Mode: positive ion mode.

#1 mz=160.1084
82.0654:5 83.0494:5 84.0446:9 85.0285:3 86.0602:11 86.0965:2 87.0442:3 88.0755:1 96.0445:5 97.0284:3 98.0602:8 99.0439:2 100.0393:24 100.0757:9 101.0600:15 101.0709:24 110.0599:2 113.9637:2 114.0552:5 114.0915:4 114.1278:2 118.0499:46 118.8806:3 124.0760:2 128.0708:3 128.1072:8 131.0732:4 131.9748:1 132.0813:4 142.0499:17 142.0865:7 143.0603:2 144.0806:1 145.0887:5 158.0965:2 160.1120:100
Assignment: Fragments with one fitting formula: 128.0708 C6H10NO2+, 114.0915 C6H12NO+, 114.0552 C5H8NO2+, 101.0709 C4H9N2O+, 101.0600 C5H9O2+, 100.0757 C5H10NO+, 100.0393 C4H6NO2+, 98.0602 C5H8NO+, 87.0442 C4H7O2+, 86.0602 C4H8NO+, 85.0285 C4H5O2+, 84.0446 C4H6NO+, 83.0494 C5H7O+, 82.0654 C5H8N+. Often a marker: 84.0446 (glutamate or glutamine fragment); isomers are possible. Formula: undetermined. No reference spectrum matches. tR 38 s.

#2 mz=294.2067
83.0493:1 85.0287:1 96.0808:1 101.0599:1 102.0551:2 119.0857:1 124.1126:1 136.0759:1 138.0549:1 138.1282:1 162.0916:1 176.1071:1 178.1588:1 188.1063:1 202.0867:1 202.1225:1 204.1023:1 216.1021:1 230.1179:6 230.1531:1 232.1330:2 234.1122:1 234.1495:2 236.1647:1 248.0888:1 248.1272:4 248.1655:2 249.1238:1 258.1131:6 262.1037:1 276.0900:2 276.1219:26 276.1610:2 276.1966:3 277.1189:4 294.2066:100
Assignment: Mass differences fit H2O to 276.1966. Fragments with one fitting formula: 102.0551 C4H8NO2+. Formula: undetermined. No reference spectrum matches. tR 44 s.

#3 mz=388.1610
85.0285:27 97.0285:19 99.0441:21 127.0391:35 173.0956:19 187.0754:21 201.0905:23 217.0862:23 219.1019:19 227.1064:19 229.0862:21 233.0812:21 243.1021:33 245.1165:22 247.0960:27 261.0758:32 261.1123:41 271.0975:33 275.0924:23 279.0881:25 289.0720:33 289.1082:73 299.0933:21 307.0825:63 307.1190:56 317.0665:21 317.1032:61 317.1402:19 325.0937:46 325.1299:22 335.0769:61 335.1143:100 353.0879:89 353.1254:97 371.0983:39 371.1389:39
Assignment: C17H26NO9+; most likely C17H22O9 as [M+NH4]+. No structure assigned. tR 44 s.

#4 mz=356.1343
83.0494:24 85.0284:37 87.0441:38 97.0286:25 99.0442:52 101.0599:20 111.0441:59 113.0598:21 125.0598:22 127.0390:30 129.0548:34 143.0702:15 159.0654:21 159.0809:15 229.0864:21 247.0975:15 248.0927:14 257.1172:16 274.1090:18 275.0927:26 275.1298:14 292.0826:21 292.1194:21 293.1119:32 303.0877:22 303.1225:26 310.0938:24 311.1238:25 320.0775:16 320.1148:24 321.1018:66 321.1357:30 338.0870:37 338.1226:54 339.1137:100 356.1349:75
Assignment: Ion formula probably C16H22NO8+. Confidence 0.80. tR 84 s.
Fragment ions: 83.0494 C5H7O+ | 85.0284 C4H5O2+ | 87.0441 C4H7O2+ | 97.0286 C5H5O2+ | 99.0442 C5H7O2+ | 101.0599 C5H9O2+ | 111.0441 C6H7O2+ | 113.0598 C6H9O2+ | 125.0598 C7H9O2+ | 127.0390 C6H7O3+ | 129.0548 C6H9O3+ | 143.0702 C7H11O3+ | 159.0654 C7H11O4+ (C9H11NO4 lost) | 159.0809 C11H11O+ (C5H11NO7 lost) | 229.0864 C14H13O3+ (C2H9NO5 lost) | 247.0975 C14H15O4+ (C2H7NO4 lost) | 248.0927 C13H14NO4+ (C3H8O4 lost) | 292.0826 C14H14NO6+ (C2H8O2 lost) | 356.1349 C16H22NO8+ precursor

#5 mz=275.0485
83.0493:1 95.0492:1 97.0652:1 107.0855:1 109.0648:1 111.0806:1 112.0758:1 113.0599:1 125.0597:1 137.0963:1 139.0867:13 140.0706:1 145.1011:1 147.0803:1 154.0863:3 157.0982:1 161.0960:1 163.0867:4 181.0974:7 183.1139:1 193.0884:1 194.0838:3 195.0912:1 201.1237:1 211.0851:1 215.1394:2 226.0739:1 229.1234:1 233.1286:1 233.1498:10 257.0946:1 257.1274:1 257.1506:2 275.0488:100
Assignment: Mass differences fit SO3 to 195.0912. Fragments with one fitting formula: 83.0493 C5H7O+. Formula: undetermined. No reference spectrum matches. tR 182 s.

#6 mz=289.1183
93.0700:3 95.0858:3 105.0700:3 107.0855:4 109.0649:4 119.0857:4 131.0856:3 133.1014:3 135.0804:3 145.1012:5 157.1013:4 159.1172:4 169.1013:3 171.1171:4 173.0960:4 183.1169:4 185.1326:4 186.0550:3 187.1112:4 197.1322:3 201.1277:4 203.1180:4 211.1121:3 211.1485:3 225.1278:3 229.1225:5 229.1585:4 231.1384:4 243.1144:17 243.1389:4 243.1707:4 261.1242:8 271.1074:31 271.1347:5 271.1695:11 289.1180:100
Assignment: C15H17N2O4+; most likely C15H16N2O4 as [M+H]+. No structure assigned. Confidence 0.89. tR 464 s.
Fragment ions: 93.0700 C7H9+ (C8H8N2O4 lost) | 95.0858 C7H11+ (C8H6N2O4 lost) | 105.0700 C8H9+ (C7H8N2O4 lost) | 107.0855 C8H11+ (C7H6N2O4 lost) | 109.0649 C7H9O+ (C8H8N2O3 lost) | 119.0857 C9H11+ (C6H6N2O4 lost) | 131.0856 C10H11+ (C5H6N2O4 lost) | 133.1014 C10H13+ (C5H4N2O4 lost) | 135.0804 C9H11O+ (C6H6N2O3 lost) | 145.1012 C11H13+ (C4H4N2O4 lost) | 157.1013 C12H13+ (C3H4N2O4 lost) | 159.1172 C12H15+ (C3H2N2O4 lost) | 169.1013 C13H13+ (C2H4N2O4 lost) | 171.1171 C13H15+ (C2H2N2O4 lost) | 173.0960 C12H13O+ (C3H4N2O3 lost) | 183.1169 C14H15+ (CH2N2O4 lost) | 185.1326 C14H17+ (CN2O4 lost) | 186.0550 C11H8NO2+ (C4H9NO2 lost) | 187.1112 C13H15O+ (C2H2N2O3 lost) | 201.1277 C14H17O+ (CN2O3 lost) | 203.1180 C12H15N2O+ (C3H2O3 lost) | 261.1242 C14H17N2O3+ (CO lost) | 271.1074 C15H15N2O3+ (H2O lost) | 289.1180 C15H17N2O4+ precursor

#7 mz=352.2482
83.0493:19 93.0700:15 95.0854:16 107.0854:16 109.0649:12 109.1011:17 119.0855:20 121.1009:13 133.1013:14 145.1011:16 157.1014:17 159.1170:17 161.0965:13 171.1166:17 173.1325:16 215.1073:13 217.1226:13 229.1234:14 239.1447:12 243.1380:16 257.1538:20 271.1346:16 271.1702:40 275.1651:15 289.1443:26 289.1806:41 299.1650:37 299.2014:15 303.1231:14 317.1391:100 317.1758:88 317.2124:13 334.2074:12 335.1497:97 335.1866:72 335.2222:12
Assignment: C20H34NO4+; most likely C20H30O4 as [M+NH4]+. No structure assigned. tR 481 s.

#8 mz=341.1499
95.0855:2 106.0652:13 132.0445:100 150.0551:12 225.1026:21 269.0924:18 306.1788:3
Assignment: Ion formula probably C19H21N2O4+. Confidence 0.82. tR 488 s.
Fragment ions: 106.0652 C7H8N+ | 132.0445 C8H6NO+ | 150.0551 C8H8NO2+ (C11H13NO2 lost) | 225.1026 C14H13N2O+ (C5H8O3 lost) | 269.0924 C15H13N2O3+ (C4H8O lost)

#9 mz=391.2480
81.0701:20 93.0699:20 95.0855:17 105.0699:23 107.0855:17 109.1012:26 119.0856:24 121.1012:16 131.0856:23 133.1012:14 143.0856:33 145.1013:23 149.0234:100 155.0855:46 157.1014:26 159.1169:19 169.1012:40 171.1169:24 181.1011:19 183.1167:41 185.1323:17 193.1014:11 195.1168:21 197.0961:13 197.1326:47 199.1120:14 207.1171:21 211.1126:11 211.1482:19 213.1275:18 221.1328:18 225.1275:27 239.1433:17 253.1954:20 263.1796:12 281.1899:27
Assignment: C23H35O5+; most likely C23H34O5 as [M+H]+. No structure assigned. Class: Prenol lipids. Confidence 0.88. tR 571 s.
Fragment ions: 81.0701 C6H9+ | 93.0699 C7H9+ | 95.0855 C7H11+ | 105.0699 C8H9+ | 107.0855 C8H11+ | 109.1012 C8H13+ | 119.0856 C9H11+ | 121.1012 C9H13+ | 131.0856 C10H11+ | 133.1012 C10H13+ | 143.0856 C11H11+ | 145.1013 C11H13+ | 149.0234 C8H5O3+ | 155.0855 C12H11+ | 157.1014 C12H13+ | 159.1169 C12H15+ | 169.1012 C13H13+ | 171.1169 C13H15+ | 181.1011 C14H13+ | 183.1167 C14H15+ | 185.1323 C14H17+ | 193.1014 C15H13+ (C8H22O5 lost) | 195.1168 C15H15+ (C8H20O5 lost) | 197.0961 C14H13O+ (C9H22O4 lost) | 197.1326 C15H17+ (C8H18O5 lost) | 199.1120 C14H15O+ (C9H20O4 lost) | 207.1171 C16H15+ (C7H20O5 lost) | 211.1126 C15H15O+ (C8H20O4 lost) | 211.1482 C16H19+ (C7H16O5 lost) | 213.1275 C15H17O+ (C8H18O4 lost) | 253.1954 C19H25+ (C4H10O5 lost) | 263.1796 C20H23+ (C3H12O5 lost) | 281.1899 C20H25O+ (C3H10O4 lost)

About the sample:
Source given for the study: environmental samples
Instrument: Q Exactive
Study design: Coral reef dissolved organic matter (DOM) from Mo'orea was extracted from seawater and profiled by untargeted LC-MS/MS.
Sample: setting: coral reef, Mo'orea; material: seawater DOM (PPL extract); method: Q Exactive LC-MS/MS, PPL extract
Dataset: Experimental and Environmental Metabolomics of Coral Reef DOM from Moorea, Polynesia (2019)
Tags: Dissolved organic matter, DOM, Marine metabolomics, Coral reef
